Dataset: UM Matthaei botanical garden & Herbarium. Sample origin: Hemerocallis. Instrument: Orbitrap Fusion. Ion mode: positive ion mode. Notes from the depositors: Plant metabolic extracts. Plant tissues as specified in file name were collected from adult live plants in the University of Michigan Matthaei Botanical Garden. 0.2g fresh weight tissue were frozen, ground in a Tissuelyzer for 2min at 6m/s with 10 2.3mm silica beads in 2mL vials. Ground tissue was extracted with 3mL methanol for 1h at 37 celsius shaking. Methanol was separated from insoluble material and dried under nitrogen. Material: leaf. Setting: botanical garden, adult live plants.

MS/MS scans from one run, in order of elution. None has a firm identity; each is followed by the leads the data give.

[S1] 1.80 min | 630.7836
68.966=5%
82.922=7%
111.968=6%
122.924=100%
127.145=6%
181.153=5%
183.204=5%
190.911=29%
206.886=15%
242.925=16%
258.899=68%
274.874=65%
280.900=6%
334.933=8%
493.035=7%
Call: Likely inorganic or metal-containing ion.

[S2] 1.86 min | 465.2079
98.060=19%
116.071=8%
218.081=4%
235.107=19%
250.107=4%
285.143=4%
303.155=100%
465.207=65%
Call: Tentatively COC1=C(NC(CCC(N)=O)COC2OC(CO)C(O)C(O)C2O)CC(O)(CO)CC1=O or a related isomer (C19H32N2O11, [M+H]+).
Peaks:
  98.060: C5H8NO+
  116.071: C5H10NO2+
  235.107: C12H15N2O3+
  285.143: C13H21N2O5+
  303.155: C13H23N2O6+
  465.207: C19H33N2O11+ precursor
Chance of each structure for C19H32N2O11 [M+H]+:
  COC1=C(NC(CCC(N)=O)COC2OC(CO)C(O)C(O)C2O)CC(O)(CO)CC1=O (38%)
  COC1=C(NC(CCC(N)=O)COC2C(CO)OC(O)C(O)C2O)CC(O)(CO)CC1=O (18%)
  COC1=C(NC(CO)CCC(N)=O)CC(CO)(OC2C(CO)OC(O)C(O)C2O)CC1=O (3%)
  something else (41%)

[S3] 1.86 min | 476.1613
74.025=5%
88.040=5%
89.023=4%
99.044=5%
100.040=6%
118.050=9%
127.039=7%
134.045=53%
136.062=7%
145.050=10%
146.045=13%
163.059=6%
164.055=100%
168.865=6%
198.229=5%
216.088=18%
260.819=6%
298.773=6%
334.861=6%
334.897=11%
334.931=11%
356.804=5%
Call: Composition C16H30NO15+; not identified further. This scan alone may not settle the call.
Peaks:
  89.023: C3H5O3+
  99.044: C5H7O2+
  127.039: C6H7O3+
  145.050: C6H9O4+
  163.059: C6H11O5+
  164.055: C5H10NO5+
  216.088: C9H14NO5+

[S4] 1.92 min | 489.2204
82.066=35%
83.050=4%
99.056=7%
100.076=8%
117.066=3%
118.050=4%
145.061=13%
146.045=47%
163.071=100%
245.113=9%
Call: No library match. Tentative formulas, best first: C20H33N4O10+ (score 0.23, explains 100%). By mass alone: 145.061 C5H9N2O3+, 100.076 C5H10NO+, 99.056 C4H7N2O+, 82.066 C5H8N+.

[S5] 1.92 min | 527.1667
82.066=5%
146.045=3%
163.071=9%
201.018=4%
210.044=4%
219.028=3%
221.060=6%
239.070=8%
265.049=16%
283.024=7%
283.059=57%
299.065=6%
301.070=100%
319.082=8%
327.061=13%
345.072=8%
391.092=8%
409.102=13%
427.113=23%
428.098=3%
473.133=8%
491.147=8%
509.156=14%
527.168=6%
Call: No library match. Tentative formulas, best first: C26H27N2O10+ (score 0.45, explains 100%). Mass differences fit H2O to 509.156. By mass alone: 82.066 C5H8N+.

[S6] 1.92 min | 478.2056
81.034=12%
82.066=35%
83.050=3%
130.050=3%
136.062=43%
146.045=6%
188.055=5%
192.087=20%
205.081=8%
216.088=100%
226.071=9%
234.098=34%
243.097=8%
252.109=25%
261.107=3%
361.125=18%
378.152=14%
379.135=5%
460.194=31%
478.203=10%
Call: Ion formula probably C24H32NO9+. This scan alone may not settle the call.
Peaks:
  81.034: C5H5O+
  82.066: C5H8N+
  146.045: C5H8NO4+
  188.055: C7H10NO5+
  192.087: C7H14NO5+
  216.088: C9H14NO5+
  226.071: C10H12NO5+
  234.098: C9H16NO6+
  252.109: C9H18NO7+
  478.203: C24H32NO9+ precursor
Chance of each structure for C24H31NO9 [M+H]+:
  COc1cc2c(cc1OC1OC(CO)C(O)C(O)C1O)C(Cc1ccc(O)c(O)c1)N(C)CC2 (4%)
  COc1cc2c(cc1O)C(Cc1ccc(OC3OC(CO)C(O)C(O)C3O)c(O)c1)N(C)CC2 (in silico) (3%)
  COc1cc2c(cc1O)CCN(C)C2Cc1ccc(OC2OC(CO)C(O)C(O)C2O)c(O)c1 (in silico) (3%)
  something else (90%)

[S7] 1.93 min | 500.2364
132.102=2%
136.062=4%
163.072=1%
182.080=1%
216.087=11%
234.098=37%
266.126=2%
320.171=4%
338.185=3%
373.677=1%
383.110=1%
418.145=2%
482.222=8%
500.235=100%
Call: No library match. No formula scored well.

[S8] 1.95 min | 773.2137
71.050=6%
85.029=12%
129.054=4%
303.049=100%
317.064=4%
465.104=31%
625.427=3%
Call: Likely formula C33H40O21 ([M+H]+, ion C33H41O21+). Likely class: Flavonoids.
Peaks:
  71.050: C4H7O+
  85.029: C4H5O2+
  129.054: C6H9O3+
  303.049: C15H11O7+
  465.104: C21H21O12+
Chance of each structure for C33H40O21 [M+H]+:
  CC1OC(OC2C(Oc3c(-c4ccc(O)c(O)c4)oc4cc(OC5OC(CO)C(O)C(O)C5O)cc(O)c4c3=O)OC(CO)C(O)C2O)C(O)C(O)C1O (8%)
  CC1OC(OCC2OC(Oc3c(-c4ccc(O)cc4)oc4cc(O)c(OC5OC(CO)C(O)C(O)C5O)c(O)c4c3=O)C(O)C(O)C2O)C(O)C(O)C1O (4%)
  CC1OC(OCC2OC(Oc3cc(O)c4c(=O)c(OC5OC(CO)C(O)C(O)C5O)c(-c5ccc(O)c(O)c5)oc4c3)C(O)C(O)C2O)C(O)C(O)C1O (3%)
  something else (85%)

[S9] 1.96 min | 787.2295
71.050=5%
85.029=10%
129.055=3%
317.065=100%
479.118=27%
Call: Tentatively COc1cc(-c2oc3cc(OC4OC(COC5OC(C)C(O)C(O)C5O)C(O)C(O)C4O)cc(O)c3c(=O)c2OC2OC(CO)C(O)C(O)C2O)ccc1O or a related isomer (C34H42O21, [M+H]+). Likely class: Flavonoids.
Peaks:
  71.050: C4H7O+
  85.029: C4H5O2+
  317.065: C16H13O7+
  479.118: C22H23O12+
Chance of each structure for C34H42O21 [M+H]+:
  COc1cc(-c2oc3cc(OC4OC(CO)C(O)C(O)C4O)cc(O)c3c(=O)c2OC2OC(COC3OC(C)C(O)C(O)C3O)C(O)C(O)C2O)ccc1O (12%)
  COc1cc(-c2oc3cc(OC4OC(CO)C(O)C(O)C4O)cc(O)c3c(=O)c2OC2OC(CO)C(O)C(O)C2OC2OC(C)C(O)C(O)C2O)ccc1O (6%)
  COc1cc(-c2oc3cc(OC4OC(COC5OC(C)C(O)C(O)C5O)C(O)C(O)C4O)cc(O)c3c(=O)c2OC2OC(CO)C(O)C(O)C2O)ccc1O (5%)
  COc1ccc(-c2oc3cc(OC4OC(CO)C(O)C(O)C4O)cc(O)c3c(=O)c2OC2OC(COC3OC(C)C(O)C(O)C3O)C(O)C(O)C2O)cc1O (5%)
  something else (72%)

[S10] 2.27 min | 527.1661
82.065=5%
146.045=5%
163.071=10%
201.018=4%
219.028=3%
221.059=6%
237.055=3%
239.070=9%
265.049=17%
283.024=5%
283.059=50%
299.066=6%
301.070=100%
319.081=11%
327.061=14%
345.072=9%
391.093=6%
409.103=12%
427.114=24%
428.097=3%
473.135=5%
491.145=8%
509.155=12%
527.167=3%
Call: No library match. Tentative formulas, best first: C26H27N2O10+ (score 0.33, explains 100%). Mass differences fit H2O to 509.155.

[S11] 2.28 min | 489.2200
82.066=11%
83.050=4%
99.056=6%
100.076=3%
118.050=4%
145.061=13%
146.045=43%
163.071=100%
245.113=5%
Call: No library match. Tentative formulas, best first: C20H33N4O10+ (score 0.25, explains 100%). By mass alone: 145.061 C5H9N2O3+, 99.056 C4H7N2O+, 82.066 C5H8N+.

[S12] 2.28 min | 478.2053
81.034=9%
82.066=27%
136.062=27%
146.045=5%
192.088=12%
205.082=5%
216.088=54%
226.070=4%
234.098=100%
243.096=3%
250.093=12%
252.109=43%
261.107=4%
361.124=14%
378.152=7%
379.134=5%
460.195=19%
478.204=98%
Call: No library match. No formula scored well. Mass differences fit H2O to 460.195. By mass alone: 82.066 C5H8N+, 81.034 C5H5O+.

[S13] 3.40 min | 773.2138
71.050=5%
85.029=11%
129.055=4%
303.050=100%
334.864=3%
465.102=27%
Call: Likely formula C33H40O21 ([M+H]+, ion C33H41O21+). Likely class: Flavonoids.
Peaks:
  71.050: C4H7O+
  85.029: C4H5O2+
  303.050: C15H11O7+
  465.102: C21H21O12+
Chance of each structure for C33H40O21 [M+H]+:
  CC1OC(OC2C(Oc3c(-c4ccc(O)c(O)c4)oc4cc(OC5OC(CO)C(O)C(O)C5O)cc(O)c4c3=O)OC(CO)C(O)C2O)C(O)C(O)C1O (8%)
  CC1OC(OCC2OC(Oc3c(-c4ccc(O)cc4)oc4cc(O)c(OC5OC(CO)C(O)C(O)C5O)c(O)c4c3=O)C(O)C(O)C2O)C(O)C(O)C1O (4%)
  CC1OC(OCC2OC(Oc3cc(O)c4c(=O)c(OC5OC(CO)C(O)C(O)C5O)c(-c5ccc(O)c(O)c5)oc4c3)C(O)C(O)C2O)C(O)C(O)C1O (3%)
  something else (85%)

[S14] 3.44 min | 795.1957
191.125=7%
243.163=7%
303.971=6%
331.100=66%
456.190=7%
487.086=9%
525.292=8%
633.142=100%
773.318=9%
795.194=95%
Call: Likely formula C33H40O21 ([M+Na]+, ion C33H40NaO21+). Likely class: Flavonoids.
Peaks:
  331.100: C12H20NaO9+
  633.142: C27H30NaO16+
  795.194: C33H40NaO21+ precursor
Chance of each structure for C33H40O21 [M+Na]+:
  quercetin 3-rutinoside-7-galactoside, CC1OC(OCC2OC(Oc3c(-c4ccc(O)c(O)c4)oc4cc(OC5OC(CO)C(O)C(O)C5O)cc(O)c4c3=O)C(O)C(O)C2O)C(O)C(O)C1O (15%)
  CC1OC(Oc2cc(O)c3c(=O)c(OC4OC(CO)C(O)C(O)C4O)c(-c4ccc(O)c(O)c4)oc3c2)C(O)C(O)C1OC1OC(CO)C(O)C(O)C1O (6%)
  something else (79%)

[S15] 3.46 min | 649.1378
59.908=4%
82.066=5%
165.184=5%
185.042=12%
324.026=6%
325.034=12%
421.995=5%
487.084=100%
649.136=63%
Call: Tentatively q-Gal-glu, O=c1c(OC2OC(CO)C(O)C(O)C2O)c(-c2ccc(O)c(O)c2)oc2cc(OC3OC(CO)C(O)C(O)C3O)cc(O)c12 or a related isomer (C27H30O17, [M+Na]+). Likely class: Flavonoids.
Peaks:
  185.042: C6H10NaO5+
  487.084: C21H20NaO12+
  649.136: C27H30NaO17+ precursor

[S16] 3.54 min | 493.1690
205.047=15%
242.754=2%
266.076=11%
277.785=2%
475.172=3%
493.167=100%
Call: Likely formula C22H30O11 ([M+Na]+, ion C22H30NaO11+).
Peaks:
  205.047: C9H10NaO4+
  266.076: C11H15NaO6+•
  493.167: C22H30NaO11+ precursor
Chance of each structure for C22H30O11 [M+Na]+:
  COc1cc(C(O)C(CO)Oc2c(OC)cc(C(O)C(O)CO)cc2OC)cc(OC)c1O (in silico) (15%)
  something else (85%)
